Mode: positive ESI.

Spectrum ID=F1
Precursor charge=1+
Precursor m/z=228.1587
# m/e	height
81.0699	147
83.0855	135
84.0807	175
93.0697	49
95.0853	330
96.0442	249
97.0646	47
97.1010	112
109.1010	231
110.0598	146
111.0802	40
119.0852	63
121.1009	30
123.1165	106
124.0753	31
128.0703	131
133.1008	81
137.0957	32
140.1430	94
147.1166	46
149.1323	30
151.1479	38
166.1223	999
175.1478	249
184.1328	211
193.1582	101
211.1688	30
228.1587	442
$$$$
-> C12H22NO3+; most likely C12H21NO3 as [M+H]+. No structure assigned. tR 220 s.
Annotated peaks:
- 81.0699 C6H9+
- 83.0855 C6H11+
- 84.0807 C5H10N+
- 93.0697 C7H9+
- 95.0853 C7H11+
- 96.0442 C5H6NO+
- 97.0646 C6H9O+
- 97.1010 C7H13+
- 109.1010 C8H13+
- 110.0598 C6H8NO+
- 111.0802 C7H11O+
- 119.0852 C9H11+
- 123.1165 C9H15+
- 128.0703 C6H10NO2+
- 133.1008 C10H13+
- 140.1430 C9H18N+
- 147.1166 C11H15+
- 166.1223 C10H16NO+
- 184.1328 C10H18NO2+
- 228.1587 C12H22NO3+ precursor

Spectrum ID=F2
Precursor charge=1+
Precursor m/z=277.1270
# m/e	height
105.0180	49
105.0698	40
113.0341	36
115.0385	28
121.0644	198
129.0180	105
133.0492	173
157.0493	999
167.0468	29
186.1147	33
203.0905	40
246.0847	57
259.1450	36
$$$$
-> Likely Triethyl citrate, CCOC(=O)CC(O)(CC(=O)OCC)C(=O)OCC (C12H20O7, [M+H]+). tR 194 s.
Annotated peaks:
- 105.0180 C3H5O4+
- 121.0644 C8H9O+
- 129.0180 C5H5O4+
- 133.0492 C5H9O4+
- 157.0493 C7H9O4+
- 203.0905 C9H15O5+
Possible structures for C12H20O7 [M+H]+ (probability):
- Triethyl citrate, CCOC(=O)CC(O)(CC(=O)OCC)C(=O)OCC (0.79)
- diethyl 3-hydroxy-3-(2-methoxyacetyl)pentanedioate, CCOC(=O)CC(O)(CC(=O)OCC)C(=O)COC (0.04)
- none of these (0.17)

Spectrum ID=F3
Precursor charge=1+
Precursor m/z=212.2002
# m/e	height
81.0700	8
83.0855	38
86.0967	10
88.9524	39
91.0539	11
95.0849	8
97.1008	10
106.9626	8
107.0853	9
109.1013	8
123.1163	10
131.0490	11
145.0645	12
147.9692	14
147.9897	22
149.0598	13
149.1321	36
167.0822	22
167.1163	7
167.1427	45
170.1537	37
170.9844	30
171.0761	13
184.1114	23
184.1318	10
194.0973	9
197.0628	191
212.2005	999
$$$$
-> Tentative composition C13H26NO+. tR 253 s.

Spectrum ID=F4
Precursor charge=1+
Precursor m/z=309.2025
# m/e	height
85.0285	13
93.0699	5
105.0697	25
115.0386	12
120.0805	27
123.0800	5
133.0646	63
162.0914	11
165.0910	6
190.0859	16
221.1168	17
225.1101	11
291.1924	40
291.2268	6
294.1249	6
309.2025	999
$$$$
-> Losses from the precursor: H2O to 291.1924. Fragments with one fitting formula: 115.0386 C5H7O3+, 105.0697 C8H9+, 93.0699 C7H9+, 85.0285 C4H5O2+. No confident formula. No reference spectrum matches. tR 234 s.

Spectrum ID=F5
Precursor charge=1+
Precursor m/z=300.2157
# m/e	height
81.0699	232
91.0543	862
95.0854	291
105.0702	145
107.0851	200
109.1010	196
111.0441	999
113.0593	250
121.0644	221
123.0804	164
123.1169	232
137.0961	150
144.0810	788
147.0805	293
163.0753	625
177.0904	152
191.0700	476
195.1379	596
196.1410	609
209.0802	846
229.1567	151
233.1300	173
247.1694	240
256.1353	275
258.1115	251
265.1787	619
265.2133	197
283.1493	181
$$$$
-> Tentative composition C16H30NO4+. tR 231 s.
Annotated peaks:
- 81.0699 C6H9+
- 91.0543 C7H7+
- 95.0854 C7H11+
- 105.0702 C8H9+
- 107.0851 C8H11+
- 109.1010 C8H13+
- 111.0441 C6H7O2+
- 113.0593 C6H9O2+
- 121.0644 C8H9O+
- 123.0804 C8H11O+
- 123.1169 C9H15+
- 137.0961 C9H13O+
- 144.0810 C10H10N+
- 147.0805 C10H11O+
- 163.0753 C10H11O2+
- 195.1379 C12H19O2+
- 247.1694 C16H23O2+
- 265.1787 C16H25O3+

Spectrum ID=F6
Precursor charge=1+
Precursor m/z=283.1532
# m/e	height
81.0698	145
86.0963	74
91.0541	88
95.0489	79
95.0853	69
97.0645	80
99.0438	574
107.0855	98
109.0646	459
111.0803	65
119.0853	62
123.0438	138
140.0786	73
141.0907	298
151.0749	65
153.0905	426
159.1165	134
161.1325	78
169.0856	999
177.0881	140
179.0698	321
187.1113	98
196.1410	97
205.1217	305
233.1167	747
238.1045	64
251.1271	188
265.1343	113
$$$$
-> Losses from the precursor: CH4O to 251.1271. Formula candidates: C15H23O5+ (score 0.70, explains 89%). Under C15H23O5+: peaks explained: 251.1271 C14H19O4+, 233.1167 C14H17O3+, 205.1217 C13H17O2+, 187.1113 C13H15O+, 179.0698 C10H11O3+, 169.0856 C9H13O3+, 161.1325 C12H17+, 159.1165 C12H15+, 153.0905 C9H13O2+, 151.0749 C9H11O2+, 141.0907 C8H13O2+, 123.0438 C7H7O2+, 119.0853 C9H11+, 111.0803 C7H11O+, 109.0646 C7H9O+, 107.0855 C8H11+, 99.0438 C5H7O2+, 97.0645 C6H9O+, 95.0853 C7H11+, 95.0489 C6H7O+, 91.0541 C7H7+, 81.0698 C6H9+. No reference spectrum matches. tR 198 s.

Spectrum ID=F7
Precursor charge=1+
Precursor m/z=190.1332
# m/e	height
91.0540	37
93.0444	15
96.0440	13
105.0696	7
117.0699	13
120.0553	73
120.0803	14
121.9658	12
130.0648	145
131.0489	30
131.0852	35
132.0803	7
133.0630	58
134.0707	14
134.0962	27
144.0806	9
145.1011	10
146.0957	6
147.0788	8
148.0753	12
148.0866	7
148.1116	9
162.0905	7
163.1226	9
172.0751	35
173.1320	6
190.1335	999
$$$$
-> Tentative composition C11H16N3+. tR 178 s.
Annotated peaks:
- 91.0540 C7H7+
- 93.0444 C5H5N2+
- 105.0696 C8H9+
- 117.0699 C9H9+
- 120.0553 C6H6N3+
- 120.0803 C8H10N+
- 130.0648 C9H8N+
- 131.0852 C10H11+
- 132.0803 C9H10N+
- 133.0630 C7H7N3+•
- 134.0707 C7H8N3+
- 134.0962 C9H12N+
- 144.0806 C10H10N+
- 146.0957 C10H12N+
- 148.0866 C8H10N3+
- 148.1116 C10H14N+
- 163.1226 C10H15N2+
- 190.1335 C11H16N3+ precursor

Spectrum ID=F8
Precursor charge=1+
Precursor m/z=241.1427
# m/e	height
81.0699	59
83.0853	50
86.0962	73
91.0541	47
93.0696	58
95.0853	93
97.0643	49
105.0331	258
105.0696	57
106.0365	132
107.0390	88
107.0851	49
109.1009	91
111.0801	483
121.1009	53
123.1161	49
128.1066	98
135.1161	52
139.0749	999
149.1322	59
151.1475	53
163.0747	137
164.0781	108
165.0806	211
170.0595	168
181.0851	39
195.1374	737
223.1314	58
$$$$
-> Losses from the precursor: CH2O2 to 195.1374. Formula candidates: C13H21O4+ (score 0.89, explains 69%). If right, neutral C13H20O4, [M+H]+. Under C13H21O4+: peaks explained: 223.1314 C13H19O3+, 195.1374 C12H19O2+, 163.0747 C10H11O2+, 151.1475 C11H19+, 149.1322 C11H17+, 139.0749 C8H11O2+, 135.1161 C10H15+, 123.1161 C9H15+, 121.1009 C9H13+, 111.0801 C7H11O+, 109.1009 C8H13+, 107.0851 C8H11+, 105.0696 C8H9+, 105.0331 C7H5O+, 97.0643 C6H9O+, 95.0853 C7H11+, 93.0696 C7H9+, 91.0541 C7H7+, 83.0853 C6H11+, 81.0699 C6H9+. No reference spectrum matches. tR 205 s.

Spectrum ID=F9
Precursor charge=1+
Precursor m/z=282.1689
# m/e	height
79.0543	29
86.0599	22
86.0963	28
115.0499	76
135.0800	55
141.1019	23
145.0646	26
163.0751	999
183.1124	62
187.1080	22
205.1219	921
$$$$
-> C15H24NO4+; most likely C15H20O4 as [M+NH4]+. No structure assigned. tR 211 s.
Annotated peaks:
- 135.0800 C9H11O+
- 163.0751 C10H11O2+
- 205.1219 C13H17O2+

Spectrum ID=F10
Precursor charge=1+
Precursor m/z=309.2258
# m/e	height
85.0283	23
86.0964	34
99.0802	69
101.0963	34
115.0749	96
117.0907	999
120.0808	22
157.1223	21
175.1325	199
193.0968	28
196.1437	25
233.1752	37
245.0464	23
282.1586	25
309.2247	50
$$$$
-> [M+H]+ of C15H32O6; a weak lead is PPG (5), CC(O)COC(C)COC(C)COC(C)COC(C)CO or something close to it. tR 164 s.
Annotated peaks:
- 99.0802 C6H11O+
- 115.0749 C6H11O2+
- 117.0907 C6H13O2+
- 175.1325 C9H19O3+
- 309.2247 C15H33O6+ precursor
Possible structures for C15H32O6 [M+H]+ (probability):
- PPG (5), CC(O)COC(C)COC(C)COC(C)COC(C)CO (0.20)
- OCCCOCCCOCCCOCCCOCCCO (0.10)
- CC(O)COCC(C)OC(C)COCC(C)OC(C)CO (0.08)
- CC(O)COC(C)COCC(C)OCC(C)OCC(C)O (0.05)
- CC(O)COCC(C)OCC(C)OCC(C)OCC(C)O (in silico) (0.03)
- none of these (0.54)

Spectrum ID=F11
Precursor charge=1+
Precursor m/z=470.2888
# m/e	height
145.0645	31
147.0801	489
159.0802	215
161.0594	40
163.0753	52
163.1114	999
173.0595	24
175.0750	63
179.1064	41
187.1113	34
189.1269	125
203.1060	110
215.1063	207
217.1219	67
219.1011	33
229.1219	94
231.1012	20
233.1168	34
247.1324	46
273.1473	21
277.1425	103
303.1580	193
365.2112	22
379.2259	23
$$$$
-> C28H40NO5+; most likely C28H36O5 as [M+NH4]+. No structure assigned. tR 310 s.
Annotated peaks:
- 147.0801 C10H11O+
- 159.0802 C11H11O+
- 163.0753 C10H11O2+
- 163.1114 C11H15O+
- 175.0750 C11H11O2+
- 179.1064 C11H15O2+
- 189.1269 C13H17O+
- 203.1060 C13H15O2+
- 215.1063 C14H15O2+
- 217.1219 C14H17O2+
- 229.1219 C15H17O2+
- 247.1324 C15H19O3+
- 277.1425 C16H21O4+
- 303.1580 C18H23O4+

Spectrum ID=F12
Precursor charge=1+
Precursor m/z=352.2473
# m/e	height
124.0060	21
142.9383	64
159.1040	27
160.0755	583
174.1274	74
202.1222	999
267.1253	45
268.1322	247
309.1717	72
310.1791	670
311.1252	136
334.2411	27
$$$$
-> Tentative composition C20H34NO4+. A better scan would help confirm this. Some main peaks are unassigned, so the spectrum may be mixed. tR 275 s.

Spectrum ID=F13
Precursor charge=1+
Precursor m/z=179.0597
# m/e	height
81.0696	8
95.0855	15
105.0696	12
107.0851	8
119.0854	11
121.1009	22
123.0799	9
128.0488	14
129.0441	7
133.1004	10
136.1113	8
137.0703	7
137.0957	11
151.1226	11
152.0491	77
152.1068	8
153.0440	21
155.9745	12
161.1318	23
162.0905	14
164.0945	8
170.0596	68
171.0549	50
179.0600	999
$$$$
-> Tentative composition C12H7N2+. May be an in-source fragment. tR 201 s.

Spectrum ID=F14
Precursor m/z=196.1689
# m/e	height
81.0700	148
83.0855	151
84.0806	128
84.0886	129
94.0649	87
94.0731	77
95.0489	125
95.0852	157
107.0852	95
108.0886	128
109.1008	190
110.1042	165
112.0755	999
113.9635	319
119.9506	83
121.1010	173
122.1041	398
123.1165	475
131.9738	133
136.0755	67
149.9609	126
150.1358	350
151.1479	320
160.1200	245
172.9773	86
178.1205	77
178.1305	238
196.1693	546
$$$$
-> Tentative composition C12H22NO+. tR 179 s.
Annotated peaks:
- 81.0700 C6H9+
- 83.0855 C6H11+
- 84.0806 C5H10N+
- 94.0649 C6H8N+
- 95.0489 C6H7O+
- 95.0852 C7H11+
- 107.0852 C8H11+
- 109.1008 C8H13+
- 112.0755 C6H10NO+
- 121.1010 C9H13+
- 123.1165 C9H15+
- 151.1479 C11H19+
- 196.1693 C12H22NO+ precursor

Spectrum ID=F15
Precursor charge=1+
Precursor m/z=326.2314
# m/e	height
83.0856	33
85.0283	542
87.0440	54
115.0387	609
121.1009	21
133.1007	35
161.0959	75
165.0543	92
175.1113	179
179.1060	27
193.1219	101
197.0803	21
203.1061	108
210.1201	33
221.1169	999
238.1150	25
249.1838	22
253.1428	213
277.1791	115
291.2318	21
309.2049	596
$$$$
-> Tentative composition C18H32NO4+. tR 309 s.
Annotated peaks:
- 85.0283 C4H5O2+
- 87.0440 C4H7O2+
- 115.0387 C5H7O3+
- 161.0959 C11H13O+
- 165.0543 C9H9O3+
- 175.1113 C12H15O+
- 193.1219 C12H17O2+
- 253.1428 C14H21O4+
- 277.1791 C17H25O3+
- 309.2049 C18H29O4+

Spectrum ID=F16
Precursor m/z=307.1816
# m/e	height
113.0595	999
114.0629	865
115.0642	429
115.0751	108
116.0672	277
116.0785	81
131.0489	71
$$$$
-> No confident formula. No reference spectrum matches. tR 238 s.

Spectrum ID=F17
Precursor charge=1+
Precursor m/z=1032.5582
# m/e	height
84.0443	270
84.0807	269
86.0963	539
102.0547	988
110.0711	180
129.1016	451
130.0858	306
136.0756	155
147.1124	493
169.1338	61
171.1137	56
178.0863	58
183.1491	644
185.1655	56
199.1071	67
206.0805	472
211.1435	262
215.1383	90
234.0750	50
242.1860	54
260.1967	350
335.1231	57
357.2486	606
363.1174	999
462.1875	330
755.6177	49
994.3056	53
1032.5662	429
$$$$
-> Fragments with one fitting formula: 169.1338 C9H17N2O+, 147.1124 C6H15N2O2+, 136.0756 C8H10NO+, 130.0858 C6H12NO2+, 110.0711 C5H8N3+, 102.0547 C4H8NO2+, 86.0963 C5H12N+, 84.0807 C5H10N+, 84.0443 C4H6NO+. No confident formula. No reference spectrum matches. tR 177 s.

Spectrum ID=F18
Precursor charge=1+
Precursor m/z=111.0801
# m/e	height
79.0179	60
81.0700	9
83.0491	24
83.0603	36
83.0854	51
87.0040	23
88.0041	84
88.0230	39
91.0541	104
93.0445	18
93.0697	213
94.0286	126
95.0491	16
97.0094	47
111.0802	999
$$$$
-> C7H11O+; most likely C7H10O as [M+H]+. No structure assigned. tR 203 s.

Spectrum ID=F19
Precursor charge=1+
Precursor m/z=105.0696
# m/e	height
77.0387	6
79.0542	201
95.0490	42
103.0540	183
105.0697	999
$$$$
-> The ion is C8H9+. tR 47 s.

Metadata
Source: Homo sapiens
MS platform: Q Exactive
Study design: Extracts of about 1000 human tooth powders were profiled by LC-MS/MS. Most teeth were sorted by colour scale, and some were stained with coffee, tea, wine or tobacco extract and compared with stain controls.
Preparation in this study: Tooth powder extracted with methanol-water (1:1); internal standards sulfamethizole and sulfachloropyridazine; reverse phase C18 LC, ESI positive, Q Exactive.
Material: tooth powder
Clinical group: no disease reported
Method: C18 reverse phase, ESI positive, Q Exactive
Extract: methanol-water (1:1)
Project: phase2 1000 teeth
MassIVE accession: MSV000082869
